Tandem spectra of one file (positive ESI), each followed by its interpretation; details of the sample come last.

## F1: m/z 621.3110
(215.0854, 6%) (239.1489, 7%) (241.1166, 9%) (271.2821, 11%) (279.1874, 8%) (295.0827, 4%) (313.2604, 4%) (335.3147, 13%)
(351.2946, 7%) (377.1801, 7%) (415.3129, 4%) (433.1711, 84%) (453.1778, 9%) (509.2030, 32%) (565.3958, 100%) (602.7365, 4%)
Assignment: Ion formula probably C33H51O7P2+. A better scan would help confirm this. tR 49.3 min.

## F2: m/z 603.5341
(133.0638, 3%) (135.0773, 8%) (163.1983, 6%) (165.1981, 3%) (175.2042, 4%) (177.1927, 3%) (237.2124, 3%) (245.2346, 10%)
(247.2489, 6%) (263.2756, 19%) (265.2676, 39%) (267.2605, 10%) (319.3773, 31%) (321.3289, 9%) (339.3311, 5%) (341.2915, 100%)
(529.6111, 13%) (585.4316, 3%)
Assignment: Ion formula C39H71O4+; adduct and structure open. A better scan would help confirm this. tR 49.3 min.

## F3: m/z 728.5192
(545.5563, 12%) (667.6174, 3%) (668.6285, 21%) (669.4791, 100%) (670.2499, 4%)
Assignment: C38H76NNaO8P+; most likely C38H76NO8P as [M+Na]+. No structure assigned. Class: Glycerophospholipids. A better scan would help confirm this. (p = 0.84). tR 49.4 min.
Peak assignments: m/z 669.4791 C36H71NaO7P+ (C2H5NO lost)

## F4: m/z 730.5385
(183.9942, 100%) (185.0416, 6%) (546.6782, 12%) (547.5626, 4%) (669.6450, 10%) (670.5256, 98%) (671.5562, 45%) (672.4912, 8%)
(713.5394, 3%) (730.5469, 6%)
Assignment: Ion formula probably C40H77NO8P+. A better scan would help confirm this. tR 49.6 min.

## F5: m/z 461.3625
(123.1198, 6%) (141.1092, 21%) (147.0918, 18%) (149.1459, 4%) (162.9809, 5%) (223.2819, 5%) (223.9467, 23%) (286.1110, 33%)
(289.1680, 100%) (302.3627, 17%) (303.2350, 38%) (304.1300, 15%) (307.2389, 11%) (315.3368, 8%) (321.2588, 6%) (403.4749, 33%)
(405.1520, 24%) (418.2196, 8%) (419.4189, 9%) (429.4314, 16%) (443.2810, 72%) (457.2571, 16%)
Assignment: Ion formula probably C29H49O4+. A better scan would help confirm this. tR 49.6 min.

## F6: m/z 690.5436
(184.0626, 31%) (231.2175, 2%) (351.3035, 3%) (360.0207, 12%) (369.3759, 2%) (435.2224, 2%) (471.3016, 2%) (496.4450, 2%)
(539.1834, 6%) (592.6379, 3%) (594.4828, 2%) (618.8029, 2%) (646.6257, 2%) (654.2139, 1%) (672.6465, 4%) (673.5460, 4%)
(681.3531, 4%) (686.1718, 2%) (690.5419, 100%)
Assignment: Ion formula probably C38H77NO7P+. A better scan would help confirm this. tR 49.7 min.

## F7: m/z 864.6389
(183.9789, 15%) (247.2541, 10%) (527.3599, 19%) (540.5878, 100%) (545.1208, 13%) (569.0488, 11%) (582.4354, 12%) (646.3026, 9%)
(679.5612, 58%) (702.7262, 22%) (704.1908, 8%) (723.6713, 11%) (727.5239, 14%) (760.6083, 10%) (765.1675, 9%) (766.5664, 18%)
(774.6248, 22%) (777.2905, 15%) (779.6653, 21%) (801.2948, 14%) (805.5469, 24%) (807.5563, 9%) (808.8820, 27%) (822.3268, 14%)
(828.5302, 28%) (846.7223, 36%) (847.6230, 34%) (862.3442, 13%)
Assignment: Ion formula probably C46H90NO13+. A better scan would help confirm this. tR 49.7 min.

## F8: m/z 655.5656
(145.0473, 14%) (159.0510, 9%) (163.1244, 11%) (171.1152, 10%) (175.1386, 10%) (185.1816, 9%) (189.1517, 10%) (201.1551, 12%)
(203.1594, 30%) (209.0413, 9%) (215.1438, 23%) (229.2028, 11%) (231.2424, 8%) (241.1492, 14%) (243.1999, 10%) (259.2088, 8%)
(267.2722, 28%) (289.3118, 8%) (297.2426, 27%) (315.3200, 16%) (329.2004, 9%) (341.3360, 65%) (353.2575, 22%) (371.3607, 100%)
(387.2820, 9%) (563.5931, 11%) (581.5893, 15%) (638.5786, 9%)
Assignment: Ion formula C43H75O4+; adduct and structure open. A better scan would help confirm this. tR 49.8 min.

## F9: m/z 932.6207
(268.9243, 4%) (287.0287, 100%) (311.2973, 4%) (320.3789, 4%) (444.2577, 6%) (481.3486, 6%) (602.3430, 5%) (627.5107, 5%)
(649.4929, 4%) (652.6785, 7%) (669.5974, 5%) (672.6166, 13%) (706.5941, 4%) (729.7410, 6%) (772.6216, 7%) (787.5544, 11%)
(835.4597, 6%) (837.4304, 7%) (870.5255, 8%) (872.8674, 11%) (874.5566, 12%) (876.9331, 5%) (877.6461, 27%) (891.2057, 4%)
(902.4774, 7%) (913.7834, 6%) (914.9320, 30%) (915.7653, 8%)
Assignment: Ion formula probably C49H91NO13P+. tR 49.8 min.

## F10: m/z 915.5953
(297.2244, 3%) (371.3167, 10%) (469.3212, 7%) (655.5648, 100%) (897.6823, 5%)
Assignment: C49H88O13P+; most likely C49H87O13P as [M+H]+. No structure assigned. Class: Glycerophospholipids. (p = 0.80). tR 49.8 min.
Peak assignments: m/z 371.3167 C22H43O4+; m/z 655.5648 C43H75O4+

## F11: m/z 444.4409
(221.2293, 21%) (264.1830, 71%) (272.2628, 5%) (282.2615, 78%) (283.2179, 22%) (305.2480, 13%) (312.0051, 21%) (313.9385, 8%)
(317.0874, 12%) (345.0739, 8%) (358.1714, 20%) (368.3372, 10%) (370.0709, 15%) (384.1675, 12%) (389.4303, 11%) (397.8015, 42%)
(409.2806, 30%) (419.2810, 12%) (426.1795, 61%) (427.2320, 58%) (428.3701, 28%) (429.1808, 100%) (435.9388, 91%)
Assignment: Ion formula probably C27H58NO3+. A better scan would help confirm this. Some main peaks are unassigned, so the spectrum may be mixed. tR 49.9 min.

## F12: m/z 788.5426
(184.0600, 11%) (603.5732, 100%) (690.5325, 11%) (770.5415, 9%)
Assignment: A weak lead: PS 36:2, C42H78NO10P, [M+H]+. (p = 0.54). tR 49.9 min.
Peak assignments: m/z 184.0600 C8H10NO4+; m/z 603.5732 C40H75O3+; m/z 690.5325 C41H72NO7+ (CH7O3P lost)

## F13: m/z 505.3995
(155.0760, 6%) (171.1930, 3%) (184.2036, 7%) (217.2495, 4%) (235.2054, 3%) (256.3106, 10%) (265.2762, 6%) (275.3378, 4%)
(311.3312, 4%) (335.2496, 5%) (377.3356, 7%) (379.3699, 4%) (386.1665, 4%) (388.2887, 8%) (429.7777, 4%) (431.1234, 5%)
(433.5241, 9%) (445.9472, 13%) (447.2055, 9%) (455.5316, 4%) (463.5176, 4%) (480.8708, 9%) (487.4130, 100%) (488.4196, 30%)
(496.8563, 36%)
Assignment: Ion formula probably C30H53N2O4+. A better scan would help confirm this. Some main peaks are unassigned, so the spectrum may be mixed. tR 49.9 min.

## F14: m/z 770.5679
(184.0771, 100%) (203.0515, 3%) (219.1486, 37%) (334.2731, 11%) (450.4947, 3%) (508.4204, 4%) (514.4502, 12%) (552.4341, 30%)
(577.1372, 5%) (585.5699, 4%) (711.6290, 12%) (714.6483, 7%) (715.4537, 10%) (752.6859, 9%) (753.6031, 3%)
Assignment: Ion formula probably C43H81NO8P+. tR 49.9 min.

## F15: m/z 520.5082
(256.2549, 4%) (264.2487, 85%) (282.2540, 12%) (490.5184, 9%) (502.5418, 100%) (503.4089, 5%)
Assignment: Reads as inorganic or metal-containing ion. (p = 0.80). tR 50.0 min.

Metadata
Sample origin: Homo sapiens
Mass spectrometer: LTQ Orbitrap Velos
Preparation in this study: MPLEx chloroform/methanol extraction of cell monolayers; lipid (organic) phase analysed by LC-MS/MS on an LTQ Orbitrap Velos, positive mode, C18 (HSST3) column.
Sample metadata: extract: MPLEx chloroform/methanol, organic phase (lipids); method: lipidomics LC-MS/MS, positive mode, C18 column, LTQ Orbitrap Velos; time: 36 h; treatment: pandemic H1N1 influenza virus (Cal04); strain: Calu-3; material: cultured lung cells, lipid extract
Study: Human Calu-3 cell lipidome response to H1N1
